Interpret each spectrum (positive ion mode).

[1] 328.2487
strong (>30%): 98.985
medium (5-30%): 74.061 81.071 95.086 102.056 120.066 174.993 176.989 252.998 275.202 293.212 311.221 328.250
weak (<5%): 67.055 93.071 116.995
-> Ion formula probably C18H34NO4+. Some main peaks are unassigned, so the spectrum may be mixed. Eluted at 16.6 min.

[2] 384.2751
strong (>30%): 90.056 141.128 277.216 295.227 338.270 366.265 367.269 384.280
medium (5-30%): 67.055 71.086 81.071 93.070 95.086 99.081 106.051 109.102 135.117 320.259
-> C21H38NO5+; most likely C21H37NO5 as [M+H]+. No structure assigned. Class: Carboxylic acids and derivatives. Estimated probability 0.89. Eluted at 16.6 min.
Fragment ions: 67.055: C5H7+; 71.086: C5H11+; 81.071: C6H9+; 90.056: C3H8NO2+; 93.070: C7H9+; 95.086: C7H11+; 99.081: C6H11O+; 106.051: C3H8NO3+; 109.102: C8H13+; 135.117: C10H15+; 141.128: C9H17O+; 320.259: C20H34NO2+; 384.280: precursor

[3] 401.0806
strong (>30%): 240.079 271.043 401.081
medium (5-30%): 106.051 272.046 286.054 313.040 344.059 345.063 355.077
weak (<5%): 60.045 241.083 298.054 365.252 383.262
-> By mass alone: 106.051 C3H8NO3+, 60.045 C2H6NO+. Eluted at 16.6 min.

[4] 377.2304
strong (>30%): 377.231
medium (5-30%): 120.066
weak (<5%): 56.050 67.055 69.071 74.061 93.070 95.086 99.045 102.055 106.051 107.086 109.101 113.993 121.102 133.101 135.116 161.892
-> By mass alone: 121.102 C9H13+, 120.066 C4H10NO3+, 109.101 C8H13+, 107.086 C8H11+, 106.051 C3H8NO3+, 102.055 C4H8NO2+, 99.045 C5H7O2+, 95.086 C7H11+, 93.070 C7H9+, 74.061 C3H8NO+, 69.071 C5H9+, 67.055 C5H7+. Eluted at 16.6 min.

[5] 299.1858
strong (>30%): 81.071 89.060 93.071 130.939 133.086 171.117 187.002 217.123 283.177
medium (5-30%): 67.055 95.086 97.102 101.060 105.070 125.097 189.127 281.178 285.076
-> Ion formula probably C16H27O5+. Estimated probability 0.59. Eluted at 16.6 min.
Fragment ions: 67.055: C5H7+; 81.071: C6H9+; 89.060: C4H9O2+; 93.071: C7H9+; 95.086: C7H11+; 97.102: C7H13+; 101.060: C5H9O2+; 105.070: C8H9+; 125.097: C8H13O+; 133.086: C6H13O3+; 171.117: C13H15+; 217.123: C14H17O2+

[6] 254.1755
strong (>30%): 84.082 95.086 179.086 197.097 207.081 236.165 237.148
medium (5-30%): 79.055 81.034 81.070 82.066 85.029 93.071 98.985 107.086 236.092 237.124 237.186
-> C14H24NO3+; most likely C14H23NO3 as [M+H]+. No structure assigned. Eluted at 16.6 min.

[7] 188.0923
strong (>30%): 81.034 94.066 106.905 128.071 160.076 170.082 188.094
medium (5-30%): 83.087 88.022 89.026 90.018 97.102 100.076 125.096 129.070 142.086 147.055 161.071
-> Precursor loses H2O to 170.082, CH2O2 to 142.086, C2H4O2 to 128.071. By mass alone: 170.082 C8H12NO3+, 128.071 C6H10NO2+, 125.096 C8H13O+, 100.076 C5H10NO+, 94.066 C6H8N+, 81.034 C5H5O+. Eluted at 16.7 min.

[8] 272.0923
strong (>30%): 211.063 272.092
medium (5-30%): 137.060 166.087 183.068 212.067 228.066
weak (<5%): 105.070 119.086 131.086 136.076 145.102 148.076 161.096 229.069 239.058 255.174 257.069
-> C15H14NO4+; most likely C15H13NO4 as [M+H]+. No structure assigned. Eluted at 16.7 min.

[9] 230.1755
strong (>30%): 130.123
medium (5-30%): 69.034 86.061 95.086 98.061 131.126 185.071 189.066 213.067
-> Likely Icaridin, CCC(C)OC(=O)N1CCCCC1CCO (C12H23NO3, [M+H]+). Class: Piperidines. Estimated probability 0.82. Eluted at 16.7 min.
Structure candidates for C12H23NO3 [M+H]+, most likely first: 0.82 Icaridin, CCC(C)OC(=O)N1CCCCC1CCO; 0.18 not listed
Fragment ions: 69.034: C4H5O+; 86.061: C4H8NO+; 95.086: C7H11+; 98.061: C5H8NO+; 130.123: C7H16NO+

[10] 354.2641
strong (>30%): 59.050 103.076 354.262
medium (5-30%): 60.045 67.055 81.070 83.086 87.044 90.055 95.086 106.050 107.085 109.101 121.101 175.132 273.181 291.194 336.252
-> C20H36NO4+; most likely C20H35NO4 as [M+H]+. No structure assigned. Estimated probability 0.78. Eluted at 16.7 min.
Fragment ions: 59.050: C3H7O+; 60.045: C2H6NO+; 67.055: C5H7+; 81.070: C6H9+; 83.086: C6H11+; 87.044: C4H7O2+; 90.055: C3H8NO2+; 95.086: C7H11+; 103.076: C5H11O2+; 106.050: C3H8NO3+; 107.085: C8H11+; 109.101: C8H13+; 121.101: C9H13+; 354.262: precursor

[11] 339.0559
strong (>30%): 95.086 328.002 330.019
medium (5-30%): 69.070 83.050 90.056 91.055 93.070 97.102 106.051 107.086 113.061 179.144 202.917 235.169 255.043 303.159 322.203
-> By mass alone: 113.061 C6H9O2+, 107.086 C8H11+, 106.051 C3H8NO3+, 97.102 C7H13+, 95.086 C7H11+, 93.070 C7H9+, 91.055 C7H7+, 90.056 C3H8NO2+, 69.070 C5H9+. Eluted at 16.7 min.

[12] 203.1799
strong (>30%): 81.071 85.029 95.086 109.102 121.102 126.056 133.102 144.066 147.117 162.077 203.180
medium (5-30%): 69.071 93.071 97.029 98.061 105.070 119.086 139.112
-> The ion is C15H23+. Estimated probability 1.00. Eluted at 16.7 min.
Fragment ions: 69.071: C5H9+; 81.071: C6H9+; 93.071: C7H9+; 95.086: C7H11+; 105.070: C8H9+; 109.102: C8H13+; 119.086: C9H11+; 121.102: C9H13+; 133.102: C10H13+; 147.117: C11H15+; 203.180: precursor

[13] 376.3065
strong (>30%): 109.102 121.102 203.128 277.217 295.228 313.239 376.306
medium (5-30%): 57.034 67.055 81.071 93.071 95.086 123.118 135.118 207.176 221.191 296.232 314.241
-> C20H42NO5+; most likely C20H38O5 as [M+NH4]+. No structure assigned. Estimated probability 0.90. Eluted at 16.8 min.
Structure candidates for C20H38O5 [M+NH4]+, most likely first: 0.31 10-(10-hydroxydecoxy)-10-oxodecanoic acid, O=C(O)CCCCCCCCC(=O)OCCCCCCCCCCO; 0.03 14-(6-hydroxyhexoxy)-14-oxotetradecanoic acid, O=C(O)CCCCCCCCCCCCC(=O)OCCCCCCO; 0.66 not listed
Fragment ions: 57.034: C3H5O+; 67.055: C5H7+; 81.071: C6H9+; 93.071: C7H9+; 95.086: C7H11+; 109.102: C8H13+; 121.102: C9H13+; 123.118: C9H15+; 135.118: C10H15+; 203.128: C10H19O4+; 277.217: C18H29O2+; 295.228: C18H31O3+; 313.239: C18H33O4+; 376.306: precursor

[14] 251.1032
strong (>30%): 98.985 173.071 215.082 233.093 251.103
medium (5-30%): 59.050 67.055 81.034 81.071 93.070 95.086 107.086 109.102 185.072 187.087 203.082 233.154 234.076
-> Ion formula probably C12H15N2O4+. Estimated probability 0.55. Eluted at 16.8 min.
Structure candidates for C12H14N2O4 [M+H]+, most likely first: 0.10 2-(furan-2-yl)-5-(2S,3S,4-trihydroxybutyl)pyrazine, OCC(O)C(O)Cc1cnc(-c2ccco2)cn1; 0.10 2-(furan-2-yl)-6-(2S,3S,4-trihydroxybutyl)pyrazine, OCC(O)C(O)Cc1cncc(-c2ccco2)n1; 0.80 not listed
Fragment ions: 59.050: C3H7O+; 67.055: C5H7+; 81.034: C5H5O+; 81.071: C6H9+; 93.070: C7H9+; 95.086: C7H11+; 107.086: C8H11+; 109.102: C8H13+; 173.071: C10H9N2O+; 185.072: C11H9N2O+; 187.087: C11H11N2O+; 203.082: C11H11N2O2+; 215.082: C12H11N2O2+; 233.093: C12H13N2O3+; 234.076: C12H12NO4+; 251.103: precursor

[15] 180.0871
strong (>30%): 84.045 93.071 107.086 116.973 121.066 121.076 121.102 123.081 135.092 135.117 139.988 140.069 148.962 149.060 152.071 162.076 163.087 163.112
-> Ion formula probably C6H14NO5+. This scan alone may not settle the call. Some main peaks are unassigned, so the spectrum may be mixed. Eluted at 16.8 min.

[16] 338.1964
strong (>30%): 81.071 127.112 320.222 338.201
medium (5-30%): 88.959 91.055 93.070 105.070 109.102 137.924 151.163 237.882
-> By mass alone: 127.112 C8H15O+, 109.102 C8H13+, 105.070 C8H9+, 93.070 C7H9+, 91.055 C7H7+, 81.071 C6H9+. Eluted at 16.9 min.

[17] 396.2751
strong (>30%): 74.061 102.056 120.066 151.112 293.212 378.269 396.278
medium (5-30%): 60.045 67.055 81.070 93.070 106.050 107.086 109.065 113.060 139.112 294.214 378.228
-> C22H38NO5+; most likely C22H37NO5 as [M+H]+. No structure assigned. Estimated probability 0.89. Eluted at 16.9 min.
Fragment ions: 60.045: C2H6NO+; 67.055: C5H7+; 74.061: C3H8NO+; 81.070: C6H9+; 93.070: C7H9+; 102.056: C4H8NO2+; 106.050: C3H8NO3+; 107.086: C8H11+; 109.065: C7H9O+; 113.060: C6H9O2+; 120.066: C4H10NO3+; 139.112: C9H15O+; 151.112: C10H15O+; 293.212: C18H29O3+; 396.278: precursor

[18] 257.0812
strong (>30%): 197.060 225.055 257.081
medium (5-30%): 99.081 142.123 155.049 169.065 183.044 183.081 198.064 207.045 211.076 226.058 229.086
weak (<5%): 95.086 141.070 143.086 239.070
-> C15H13O4+; most likely C15H12O4 as [M+H]+. No structure assigned. Estimated probability 0.77. Eluted at 17.0 min.
Fragment ions: 143.086: C11H11+; 155.049: C11H7O+; 169.065: C12H9O+; 183.081: C13H11O+; 197.060: C13H9O2+; 211.076: C14H11O2+; 225.055: C14H9O3+; 257.081: precursor

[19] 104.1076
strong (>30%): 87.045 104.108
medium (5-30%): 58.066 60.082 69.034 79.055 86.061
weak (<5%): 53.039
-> The ion is C5H14NO+. Eluted at 17.0 min.

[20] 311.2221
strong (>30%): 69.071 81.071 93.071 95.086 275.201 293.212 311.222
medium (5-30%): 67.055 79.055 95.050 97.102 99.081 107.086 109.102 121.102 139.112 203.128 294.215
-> The ion is C18H31O4+. Estimated probability 1.00. Eluted at 17.0 min.
Fragment ions: 67.055: C5H7+; 69.071: C5H9+; 79.055: C6H7+; 81.071: C6H9+; 93.071: C7H9+; 95.050: C6H7O+; 95.086: C7H11+; 97.102: C7H13+; 99.081: C6H11O+; 107.086: C8H11+; 109.102: C8H13+; 121.102: C9H13+; 139.112: C9H15O+; 203.128: C10H19O4+; 275.201: C18H27O2+; 311.222: precursor

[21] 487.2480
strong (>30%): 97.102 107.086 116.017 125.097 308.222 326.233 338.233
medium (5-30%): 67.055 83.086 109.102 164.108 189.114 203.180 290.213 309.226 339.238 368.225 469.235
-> By mass alone: 164.108 C10H14NO+, 125.097 C8H13O+, 109.102 C8H13+, 107.086 C8H11+, 97.102 C7H13+, 83.086 C6H11+, 67.055 C5H7+. Eluted at 17.0 min.

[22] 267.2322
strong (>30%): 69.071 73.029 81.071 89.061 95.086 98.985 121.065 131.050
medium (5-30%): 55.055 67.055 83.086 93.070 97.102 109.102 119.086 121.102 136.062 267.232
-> C17H31O2+; most likely C17H30O2 as [M+H]+. No structure assigned. Estimated probability 0.91. Eluted at 17.0 min.
Fragment ions: 55.055: C4H7+; 67.055: C5H7+; 69.071: C5H9+; 73.029: C3H5O2+; 81.071: C6H9+; 83.086: C6H11+; 93.070: C7H9+; 95.086: C7H11+; 97.102: C7H13+; 109.102: C8H13+; 119.086: C9H11+; 121.065: C8H9O+; 121.102: C9H13+; 267.232: precursor

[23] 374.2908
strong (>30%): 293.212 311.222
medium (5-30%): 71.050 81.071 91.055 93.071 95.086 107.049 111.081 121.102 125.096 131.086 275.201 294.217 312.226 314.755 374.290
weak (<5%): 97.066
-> The ion is C20H40NO5+. Eluted at 17.1 min.

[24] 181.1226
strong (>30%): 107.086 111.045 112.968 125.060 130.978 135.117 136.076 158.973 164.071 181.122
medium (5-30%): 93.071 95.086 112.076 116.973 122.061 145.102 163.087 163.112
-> Precursor loses H2O to 163.112, 2 H2O to 145.102, CH2O2 to 135.117, C4H8 to 125.060. By mass alone: 136.076 C8H10NO+, 135.117 C10H15+, 125.060 C7H9O2+, 122.061 C7H8NO+, 112.076 C6H10NO+, 111.045 C6H7O2+, 107.086 C8H11+, 95.086 C7H11+, 93.071 C7H9+. Eluted at 17.1 min.

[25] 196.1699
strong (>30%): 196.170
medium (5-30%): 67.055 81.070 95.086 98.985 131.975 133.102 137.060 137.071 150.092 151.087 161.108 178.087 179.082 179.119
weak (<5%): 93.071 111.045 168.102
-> Ion formula probably C12H22NO+. This scan alone may not settle the call. Eluted at 17.1 min.

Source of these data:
Source: Cyrtopodium glutiniferum
Mass spectrometer: Q Exactive Plus
Preparation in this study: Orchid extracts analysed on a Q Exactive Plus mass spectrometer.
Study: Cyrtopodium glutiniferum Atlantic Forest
